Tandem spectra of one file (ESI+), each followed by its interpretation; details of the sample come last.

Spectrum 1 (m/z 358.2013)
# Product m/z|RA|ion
55.040|345|
146.044|350|C5H8NO4+
153.150|357|
358.201|1000|C21H28NO4+ precursor
Annotation: Best ion formula, uncertain: C21H28NO4+. Estimated probability 0.64. tR 11.4 min. CE 23.

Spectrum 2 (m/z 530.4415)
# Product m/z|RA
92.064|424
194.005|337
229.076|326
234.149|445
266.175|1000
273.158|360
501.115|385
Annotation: Best ion formula, uncertain: C30H60NO6+. This scan alone may not settle the call. tR 11.2 min. CE 23.

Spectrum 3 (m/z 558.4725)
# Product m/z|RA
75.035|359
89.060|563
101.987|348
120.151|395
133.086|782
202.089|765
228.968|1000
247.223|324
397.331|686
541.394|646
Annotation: Ion formula C32H64NO6+; adduct and structure open. Much of the strong signal is not assigned to this ion. tR 11.3 min. CE 23.

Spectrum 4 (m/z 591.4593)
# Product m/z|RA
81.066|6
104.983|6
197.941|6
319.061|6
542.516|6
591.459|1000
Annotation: Ion formula C34H64NaO6+; adduct and structure open. This ion alone may not settle the call. tR 11.2 min. CE 23.

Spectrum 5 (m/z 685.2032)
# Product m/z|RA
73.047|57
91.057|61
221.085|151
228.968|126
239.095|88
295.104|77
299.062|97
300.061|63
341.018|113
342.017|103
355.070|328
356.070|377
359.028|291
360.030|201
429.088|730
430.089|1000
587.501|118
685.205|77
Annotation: Reads as siloxane background ion. Estimated probability 0.95. The spectrum may be mixed. tR 11.2 min. CE 23.

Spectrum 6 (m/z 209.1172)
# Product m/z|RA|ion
135.080|728|C9H11O+
149.023|16|
209.117|1000|C12H17O3+ precursor
Annotation: C12H17O3+; most likely C12H16O3 as [M+H]+. No structure assigned. Estimated probability 0.84. tR 11.2 min. CE 23.

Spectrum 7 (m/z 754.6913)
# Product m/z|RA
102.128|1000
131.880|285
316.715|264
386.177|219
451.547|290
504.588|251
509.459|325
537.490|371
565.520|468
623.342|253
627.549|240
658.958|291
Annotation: Ion formula C46H92NO6+; adduct and structure open. tR 11.4 min. CE 23.

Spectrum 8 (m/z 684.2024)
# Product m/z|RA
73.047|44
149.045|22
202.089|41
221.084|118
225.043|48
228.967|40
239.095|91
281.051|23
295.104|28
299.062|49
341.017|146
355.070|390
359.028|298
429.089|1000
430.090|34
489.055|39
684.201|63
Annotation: Reads as siloxane background ion. Estimated probability 0.95. tR 11.4 min. CE 23.

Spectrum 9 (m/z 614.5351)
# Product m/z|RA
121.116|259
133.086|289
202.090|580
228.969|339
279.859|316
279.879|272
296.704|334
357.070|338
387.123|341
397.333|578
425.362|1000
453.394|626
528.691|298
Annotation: Ion formula C36H72NO6+; adduct and structure open. This scan alone may not settle the call. Much of the strong signal is not assigned to this ion. tR 11.2 min. CE 23.

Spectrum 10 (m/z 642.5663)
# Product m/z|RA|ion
72.994|162|
135.081|355|C9H11O+
191.107|576|C12H15O2+
202.078|1000|
250.151|181|
289.302|211|
425.363|403|C26H49O4+
453.394|679|C28H53O4+
481.426|494|C30H57O4+
635.774|183|
Annotation: Ion formula C38H76NO6+; adduct and structure open. Likely class: Glycerolipids. Estimated probability 0.98. tR 11.3 min. CE 23.

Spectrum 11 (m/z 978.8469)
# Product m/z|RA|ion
102.128|1000|C6H16N+
139.888|35|
183.890|35|
207.135|41|
213.150|34|
309.766|35|
320.102|36|
398.969|34|
633.306|49|
643.840|39|
936.914|38|
974.534|40|
Annotation: Best ion formula, uncertain: C63H112NO6+. Estimated probability 0.81. tR 11.4 min. CE 23.

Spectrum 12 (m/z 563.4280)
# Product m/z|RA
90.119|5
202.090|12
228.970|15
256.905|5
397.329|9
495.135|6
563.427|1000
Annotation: Best ion formula, uncertain: C32H60NaO6+. This scan alone may not settle the call. tR 11.4 min. CE 23.

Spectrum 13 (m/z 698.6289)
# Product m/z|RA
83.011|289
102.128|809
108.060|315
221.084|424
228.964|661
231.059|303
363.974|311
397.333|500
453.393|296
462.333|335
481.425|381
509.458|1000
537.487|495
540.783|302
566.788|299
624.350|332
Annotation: Ion formula C42H84NO6+; adduct and structure open. This scan alone may not settle the call. tR 11.4 min. CE 23.

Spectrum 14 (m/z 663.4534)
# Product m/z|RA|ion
228.967|26|
380.352|71|
381.355|75|
495.266|205|C30H40O4P+
551.328|817|C34H48O4P+
552.331|36|
607.391|1000|C38H56O4P+
608.394|34|
663.453|378|C42H64O4P+ precursor
Annotation: [M+H]+ of C42H63O4P, probably Tris(2,4-di-tert-butylphenyl)phosphate, CC(C)(C)c1ccc(OP(=O)(Oc2ccc(C(C)(C)C)cc2C(C)(C)C)Oc2ccc(C(C)(C)C)cc2C(C)(C)C)c(C(C)(C)C)c1. Likely class: Organic phosphoric acids and derivatives. Estimated probability 0.78. tR 11.4 min. CE 23.
Possible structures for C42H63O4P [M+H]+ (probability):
Tris(2,4-di-tert-butylphenyl)phosphate, CC(C)(C)c1ccc(OP(=O)(Oc2ccc(C(C)(C)C)cc2C(C)(C)C)Oc2ccc(C(C)(C)C)cc2C(C)(C)C)c(C(C)(C)C)c1: 0.78
other: 0.22

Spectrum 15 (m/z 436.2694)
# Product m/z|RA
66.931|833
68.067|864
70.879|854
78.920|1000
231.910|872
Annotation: Best ion formula, uncertain: C24H38NO6+. This scan alone may not settle the call. Much of the strong signal is not assigned to this ion. tR 11.2 min. CE 23.

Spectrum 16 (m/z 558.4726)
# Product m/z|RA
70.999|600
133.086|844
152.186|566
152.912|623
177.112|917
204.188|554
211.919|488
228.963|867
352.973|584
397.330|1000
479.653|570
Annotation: Best ion formula, uncertain: C32H64NO6+. tR 11.4 min. CE 23.

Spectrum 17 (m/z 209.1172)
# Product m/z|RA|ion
135.080|713|C9H11O+
149.023|17|
209.117|1000|C12H17O3+ precursor
Annotation: C12H17O3+; most likely C12H16O3 as [M+H]+. No structure assigned. Estimated probability 0.84. tR 11.4 min. CE 23.

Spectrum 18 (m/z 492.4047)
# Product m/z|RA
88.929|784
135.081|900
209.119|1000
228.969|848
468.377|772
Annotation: Best ion formula, uncertain: C30H54NO4+. Much of the strong signal is not assigned to this ion. tR 11.2 min. CE 23.

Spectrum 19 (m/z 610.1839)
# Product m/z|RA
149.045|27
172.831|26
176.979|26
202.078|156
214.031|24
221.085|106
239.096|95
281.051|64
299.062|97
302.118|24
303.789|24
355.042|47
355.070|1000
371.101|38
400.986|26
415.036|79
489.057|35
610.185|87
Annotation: Reads as siloxane background ion. Estimated probability 0.95. tR 11.3 min. CE 23.

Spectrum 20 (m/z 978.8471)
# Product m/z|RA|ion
102.128|1000|C6H16N+
107.967|32|
162.841|22|
220.837|28|
226.196|23|
228.967|66|
268.970|26|
280.924|25|
417.205|28|
601.998|25|
Annotation: Best ion formula, uncertain: C63H112NO6+. This scan alone may not settle the call. Estimated probability 0.89. tR 11.3 min. CE 23.

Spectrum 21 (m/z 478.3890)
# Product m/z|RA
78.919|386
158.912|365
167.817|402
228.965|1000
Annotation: Best ion formula, uncertain: C29H52NO4+. Much of the strong signal is not assigned to this ion. tR 11.4 min. CE 23.

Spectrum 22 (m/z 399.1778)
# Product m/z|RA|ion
52.004|179|
102.963|154|
115.956|157|
134.829|144|
202.078|1000|C16H10+•
277.142|174|C14H22NaO4+
309.708|164|
366.731|178|
382.370|184|
399.178|258|C21H28NaO6+ precursor
Annotation: Best ion formula, uncertain: C21H28NaO6+. This ion alone may not settle the call. Estimated probability 0.71. tR 11.3 min. CE 23.

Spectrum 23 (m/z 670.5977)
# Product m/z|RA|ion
90.991|335|
94.915|309|
102.128|695|
177.954|321|
223.857|352|
228.962|541|
382.688|448|
453.394|678|C28H53O4+
481.426|688|C30H57O4+
509.456|1000|C32H61O4+
Annotation: Ion formula C40H80NO6+; adduct and structure open. Likely class: Glycerolipids. This scan alone may not settle the call. Estimated probability 0.98. tR 11.4 min. CE 23.

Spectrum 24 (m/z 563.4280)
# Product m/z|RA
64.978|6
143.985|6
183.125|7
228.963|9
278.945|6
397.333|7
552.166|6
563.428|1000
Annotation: Best ion formula, uncertain: C32H60NaO6+. This scan alone may not settle the call. tR 11.2 min. CE 23.

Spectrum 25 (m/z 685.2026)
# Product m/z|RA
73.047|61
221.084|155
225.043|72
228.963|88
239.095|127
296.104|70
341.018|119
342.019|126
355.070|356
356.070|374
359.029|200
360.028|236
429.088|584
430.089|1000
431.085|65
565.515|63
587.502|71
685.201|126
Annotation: Reads as siloxane background ion. Estimated probability 0.95. The spectrum may be mixed. tR 11.4 min. CE 23.

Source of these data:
Species: Homo sapiens
Acquired on: Thermo Orbitrap Exploris 240
Sample metadata: strain: HFF-hTERT fibroblasts; treatment: mock infection; material: cultured fibroblast cells; time: 24 hours post infection; chromatography: Reversed phase; Phenomenex Kinetex C18 (100 x 2.1mm,2.6um)
Study: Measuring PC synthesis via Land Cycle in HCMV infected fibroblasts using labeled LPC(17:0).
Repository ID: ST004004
